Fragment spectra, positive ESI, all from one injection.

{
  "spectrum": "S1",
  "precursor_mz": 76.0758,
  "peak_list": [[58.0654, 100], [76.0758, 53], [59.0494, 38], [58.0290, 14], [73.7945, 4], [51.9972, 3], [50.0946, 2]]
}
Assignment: Mass differences fit NH3 to 59.0494, H2O to 58.0654. C3H10NO+; most likely C3H9NO as [M+H]+. No structure assigned. Likely class: Organonitrogen compounds. (p = 0.98). Eluted at 4.2 min.
Chance of each structure for C3H9NO [M+H]+: 34% Alaninol, CC(N)CO | 6% 3-Amino-1-propanol, NCCCO | 4% 1-Amino-2-propanol, CC(O)CN | 56% other

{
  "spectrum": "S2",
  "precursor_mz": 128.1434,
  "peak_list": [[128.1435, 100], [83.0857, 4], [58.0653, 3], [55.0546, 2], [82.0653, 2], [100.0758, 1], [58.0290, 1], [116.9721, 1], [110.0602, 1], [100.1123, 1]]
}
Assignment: Mass differences fit C2H4 to 100.1123, C2H7N to 83.0857. C8H18N+; most likely C8H17N as [M+H]+. No structure assigned. (p = 0.90). Eluted at 3.7 min.
Chance of each structure for C8H17N [M+H]+: 30% N,N-Dimethylcyclohexanamine, CN(C)C1CCCCC1 | 16% N-Ethylcyclohexylamine, CCNC1CCCCC1 | 54% other

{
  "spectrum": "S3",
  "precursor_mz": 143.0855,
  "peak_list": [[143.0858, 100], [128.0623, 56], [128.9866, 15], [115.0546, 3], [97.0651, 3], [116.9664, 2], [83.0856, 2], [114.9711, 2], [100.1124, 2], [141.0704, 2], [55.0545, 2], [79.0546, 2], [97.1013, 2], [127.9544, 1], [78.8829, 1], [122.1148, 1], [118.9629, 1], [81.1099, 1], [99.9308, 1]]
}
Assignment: Ion formula probably C11H11+. Another ion of the same compound would help confirm this. (p = 0.89). Eluted at 0.9 min.

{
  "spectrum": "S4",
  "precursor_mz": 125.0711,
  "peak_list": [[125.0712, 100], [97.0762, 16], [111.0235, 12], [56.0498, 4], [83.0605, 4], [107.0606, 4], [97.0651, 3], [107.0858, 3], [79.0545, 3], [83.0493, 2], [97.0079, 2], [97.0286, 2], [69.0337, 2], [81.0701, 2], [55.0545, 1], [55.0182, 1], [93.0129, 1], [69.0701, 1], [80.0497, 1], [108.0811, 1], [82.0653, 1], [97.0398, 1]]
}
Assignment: Mass differences fit H2O to 107.0606, CO to 97.0762, C2H2O to 83.0605. Peaks explained: 97.0762 C5H9N2+, 56.0498 C3H6N+. C6H9N2O+; most likely C6H8N2O as [M+H]+. No structure assigned. (p = 0.82). Eluted at 2.2 min.

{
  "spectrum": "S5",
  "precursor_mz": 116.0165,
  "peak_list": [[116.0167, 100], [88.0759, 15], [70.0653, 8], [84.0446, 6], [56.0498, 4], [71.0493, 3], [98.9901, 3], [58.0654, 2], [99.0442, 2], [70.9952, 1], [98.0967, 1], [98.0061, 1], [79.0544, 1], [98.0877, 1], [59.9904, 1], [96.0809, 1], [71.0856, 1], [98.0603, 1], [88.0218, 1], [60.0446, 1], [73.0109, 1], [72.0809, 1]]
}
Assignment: Mass differences fit NH3 to 98.9901. C4H6NOS+; most likely C4H5NOS as [M+H]+. No structure assigned. Eluted at 3.9 min.

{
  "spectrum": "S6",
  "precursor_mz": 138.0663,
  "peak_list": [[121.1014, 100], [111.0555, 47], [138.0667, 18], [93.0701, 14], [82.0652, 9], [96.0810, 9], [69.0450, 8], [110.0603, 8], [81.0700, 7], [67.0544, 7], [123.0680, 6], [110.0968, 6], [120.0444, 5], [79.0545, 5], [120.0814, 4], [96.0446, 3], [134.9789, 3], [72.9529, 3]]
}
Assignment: Mass differences fit HCN to 111.0555. Fragments: 111.0555 C5H7N2O+, 82.0652 C5H8N+, 69.0450 C3H5N2+. The ion is C6H8N3O+. Eluted at 5.1 min.

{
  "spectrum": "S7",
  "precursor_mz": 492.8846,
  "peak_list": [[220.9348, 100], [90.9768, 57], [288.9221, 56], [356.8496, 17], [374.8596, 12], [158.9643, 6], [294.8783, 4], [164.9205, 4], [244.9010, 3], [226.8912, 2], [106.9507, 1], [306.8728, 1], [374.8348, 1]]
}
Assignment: Reads as inorganic or metal-containing ion. (p = 0.80). Eluted at 1.8 min.

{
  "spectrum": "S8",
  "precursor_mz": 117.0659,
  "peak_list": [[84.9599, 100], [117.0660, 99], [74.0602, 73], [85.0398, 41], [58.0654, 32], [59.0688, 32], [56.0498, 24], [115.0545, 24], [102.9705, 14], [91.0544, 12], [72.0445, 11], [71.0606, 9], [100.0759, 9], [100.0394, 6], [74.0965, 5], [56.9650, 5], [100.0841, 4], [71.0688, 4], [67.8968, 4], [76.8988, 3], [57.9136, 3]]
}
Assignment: Mass differences fit CH4O to 85.0398, HNCO to 74.0602, CH3NO to 72.0445. C4H9N2O2+; most likely C4H8N2O2 as [M+H]+. No structure assigned. (p = 0.87). Eluted at 2.2 min.

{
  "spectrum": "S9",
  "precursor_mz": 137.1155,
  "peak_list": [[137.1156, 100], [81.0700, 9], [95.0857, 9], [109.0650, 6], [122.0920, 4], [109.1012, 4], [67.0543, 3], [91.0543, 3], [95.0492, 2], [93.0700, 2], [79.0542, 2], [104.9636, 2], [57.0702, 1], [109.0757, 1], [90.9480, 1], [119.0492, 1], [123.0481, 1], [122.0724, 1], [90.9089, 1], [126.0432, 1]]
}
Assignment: Ion formula probably C9H14N+. The selected precursor is its M+1 isotope peak. (p = 0.72). Eluted at 7.4 min.

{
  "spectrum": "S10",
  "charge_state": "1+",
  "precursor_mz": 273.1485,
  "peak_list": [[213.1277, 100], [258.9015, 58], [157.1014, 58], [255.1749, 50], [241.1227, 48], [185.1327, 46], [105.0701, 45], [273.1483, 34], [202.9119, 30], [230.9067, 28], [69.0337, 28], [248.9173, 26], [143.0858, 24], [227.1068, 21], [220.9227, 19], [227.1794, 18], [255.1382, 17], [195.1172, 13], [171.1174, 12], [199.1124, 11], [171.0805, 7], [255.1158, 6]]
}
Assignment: Mass differences fit H2O to 255.1382, CH4O to 241.1227, C2H6O to 227.1068, C2H4O2 to 213.1277. Assigned ions: 213.1277 C15H17O+, 157.1014 C12H13+. Ion formula probably C17H21O3+. (p = 0.80). Eluted at 7.2 min.

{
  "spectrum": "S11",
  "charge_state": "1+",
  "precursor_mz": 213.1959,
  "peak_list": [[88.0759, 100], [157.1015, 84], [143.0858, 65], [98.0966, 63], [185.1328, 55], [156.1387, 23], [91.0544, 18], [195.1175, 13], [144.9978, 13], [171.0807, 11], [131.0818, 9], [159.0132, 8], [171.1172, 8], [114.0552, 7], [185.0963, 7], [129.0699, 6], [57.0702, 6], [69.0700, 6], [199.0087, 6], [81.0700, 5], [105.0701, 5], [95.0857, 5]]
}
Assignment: Small ions: 156.1387 C9H18NO+, 98.0966 C6H12N+, 95.0857 C7H11+, 88.0759 C4H10NO+, 81.0700 C6H9+, 69.0700 C5H9+, 57.0702 C4H9+. Eluted at 7.2 min.

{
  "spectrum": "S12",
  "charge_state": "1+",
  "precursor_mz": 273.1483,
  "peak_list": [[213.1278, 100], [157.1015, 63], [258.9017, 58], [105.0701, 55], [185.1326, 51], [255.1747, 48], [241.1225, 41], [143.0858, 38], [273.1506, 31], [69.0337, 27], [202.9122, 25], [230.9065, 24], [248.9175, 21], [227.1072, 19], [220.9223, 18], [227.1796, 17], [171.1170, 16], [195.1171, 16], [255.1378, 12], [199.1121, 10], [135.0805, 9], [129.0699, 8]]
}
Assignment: Mass differences fit H2O to 255.1378, CH4O to 241.1225, C2H6O to 227.1072, C2H4O2 to 213.1278. Ion formula probably C17H21O3+. (p = 0.80). Eluted at 4.4 min.

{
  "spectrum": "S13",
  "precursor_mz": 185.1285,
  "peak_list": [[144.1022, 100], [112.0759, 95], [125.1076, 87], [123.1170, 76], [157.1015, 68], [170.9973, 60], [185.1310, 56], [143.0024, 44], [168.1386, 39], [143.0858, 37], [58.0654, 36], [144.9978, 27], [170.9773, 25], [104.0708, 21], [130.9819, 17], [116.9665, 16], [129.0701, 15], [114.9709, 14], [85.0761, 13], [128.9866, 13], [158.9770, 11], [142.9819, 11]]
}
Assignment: Mass differences fit C2H4O2 to 125.1076. The ion is C9H17N2O2+. Eluted at 2.4 min.

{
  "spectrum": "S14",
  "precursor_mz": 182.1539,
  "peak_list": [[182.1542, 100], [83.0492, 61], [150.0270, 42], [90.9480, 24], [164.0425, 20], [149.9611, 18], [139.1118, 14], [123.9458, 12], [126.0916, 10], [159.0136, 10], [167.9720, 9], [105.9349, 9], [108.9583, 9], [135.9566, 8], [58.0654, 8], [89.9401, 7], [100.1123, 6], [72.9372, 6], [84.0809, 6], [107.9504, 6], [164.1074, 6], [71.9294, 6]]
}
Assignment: Mass differences fit C4H8 to 126.0916. C11H20NO+; most likely C11H19NO as [M+H]+. No structure assigned. Eluted at 8.3 min.

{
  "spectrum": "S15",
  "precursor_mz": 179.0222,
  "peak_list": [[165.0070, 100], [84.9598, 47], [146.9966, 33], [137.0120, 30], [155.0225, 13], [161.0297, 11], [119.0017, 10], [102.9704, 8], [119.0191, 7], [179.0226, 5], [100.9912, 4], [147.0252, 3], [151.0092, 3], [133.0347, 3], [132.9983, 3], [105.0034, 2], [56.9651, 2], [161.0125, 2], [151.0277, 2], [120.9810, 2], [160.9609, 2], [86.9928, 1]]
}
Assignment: Likely calcium adduct ion: CaC4H11O5+. (p = 0.91). Eluted at 1.6 min.

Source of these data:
Mass spectrometer: Q Exactive HF
Preparation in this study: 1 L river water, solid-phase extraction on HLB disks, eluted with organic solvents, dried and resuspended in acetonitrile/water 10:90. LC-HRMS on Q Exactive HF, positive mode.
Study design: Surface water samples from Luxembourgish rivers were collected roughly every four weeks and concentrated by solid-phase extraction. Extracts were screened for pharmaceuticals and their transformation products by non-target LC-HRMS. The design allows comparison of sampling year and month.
This injection: material: river surface water; extract: solid-phase extraction (HLB disk), acetonitrile/water 10:90; method: LC-HRMS Q Exactive HF, positive mode; setting: river, Luxembourg monitoring
Data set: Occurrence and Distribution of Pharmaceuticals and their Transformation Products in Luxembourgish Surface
